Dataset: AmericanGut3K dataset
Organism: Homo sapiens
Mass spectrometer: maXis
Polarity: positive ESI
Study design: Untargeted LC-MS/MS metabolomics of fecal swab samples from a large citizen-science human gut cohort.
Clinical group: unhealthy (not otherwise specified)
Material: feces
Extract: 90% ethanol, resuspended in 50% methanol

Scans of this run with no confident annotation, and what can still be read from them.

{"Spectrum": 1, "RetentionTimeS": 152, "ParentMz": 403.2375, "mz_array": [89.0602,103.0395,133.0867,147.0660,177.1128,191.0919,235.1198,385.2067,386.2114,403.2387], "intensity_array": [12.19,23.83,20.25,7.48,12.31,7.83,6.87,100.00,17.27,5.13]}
Reads as magnesium adduct ion (MgC14H36N4O6Na+).

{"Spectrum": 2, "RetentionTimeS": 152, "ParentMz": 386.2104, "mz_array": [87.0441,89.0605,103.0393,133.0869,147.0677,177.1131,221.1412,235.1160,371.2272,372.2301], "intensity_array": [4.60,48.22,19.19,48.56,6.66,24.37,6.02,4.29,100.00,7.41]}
Reads as magnesium adduct ion (MgC13H34N2O9+).

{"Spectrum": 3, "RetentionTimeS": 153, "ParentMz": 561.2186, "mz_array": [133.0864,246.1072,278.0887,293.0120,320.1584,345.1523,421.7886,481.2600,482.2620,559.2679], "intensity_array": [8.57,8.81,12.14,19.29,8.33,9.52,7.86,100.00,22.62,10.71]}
Losses from the precursor: SO3 to 481.2600.

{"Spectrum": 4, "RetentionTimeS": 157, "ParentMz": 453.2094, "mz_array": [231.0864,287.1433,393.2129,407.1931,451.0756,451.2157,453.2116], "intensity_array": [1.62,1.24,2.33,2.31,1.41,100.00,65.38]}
Ion formula C18H38KO10+; adduct and structure open. This ion alone may not settle the call. Some main peaks are unassigned, so the spectrum may be mixed.

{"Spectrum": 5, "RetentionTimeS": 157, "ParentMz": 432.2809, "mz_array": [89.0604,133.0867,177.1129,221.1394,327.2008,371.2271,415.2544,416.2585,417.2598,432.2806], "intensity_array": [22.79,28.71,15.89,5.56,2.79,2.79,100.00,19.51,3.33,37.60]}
[M+NH4]+ of C18H38O10, probably Nonaethylene glycol, OCCOCCOCCOCCOCCOCCOCCOCCOCCO.
Ranked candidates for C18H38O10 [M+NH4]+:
  87% Nonaethylene glycol, OCCOCCOCCOCCOCCOCCOCCOCCOCCO
  13% other
Annotated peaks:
  89.0604 C4H9O2+
  415.2544 C18H39O10+ (NH3 lost)
  432.2806 C18H42NO10+ precursor

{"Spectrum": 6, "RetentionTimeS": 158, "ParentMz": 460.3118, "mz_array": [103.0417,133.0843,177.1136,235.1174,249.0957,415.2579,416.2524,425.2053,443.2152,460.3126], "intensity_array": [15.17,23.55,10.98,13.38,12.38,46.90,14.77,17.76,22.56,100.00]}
Best ion formula, uncertain: C20H46NO10+. This scan alone may not settle the call.

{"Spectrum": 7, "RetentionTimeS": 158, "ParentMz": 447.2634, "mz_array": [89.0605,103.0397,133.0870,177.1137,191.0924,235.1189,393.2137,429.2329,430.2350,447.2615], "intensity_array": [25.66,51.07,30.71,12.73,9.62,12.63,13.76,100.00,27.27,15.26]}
Fragments with one fitting formula: 103.0397 C4H7O3+, 89.0605 C4H9O2+. Possible markers: 89.0605 (polyethylene glycol unit).

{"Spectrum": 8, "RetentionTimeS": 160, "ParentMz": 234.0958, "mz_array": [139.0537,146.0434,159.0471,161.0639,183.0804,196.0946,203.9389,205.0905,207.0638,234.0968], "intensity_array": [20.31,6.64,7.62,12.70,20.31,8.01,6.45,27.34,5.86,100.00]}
Tentative formulas, best first: C13H16NOS+ (score 0.11, explains 26%).
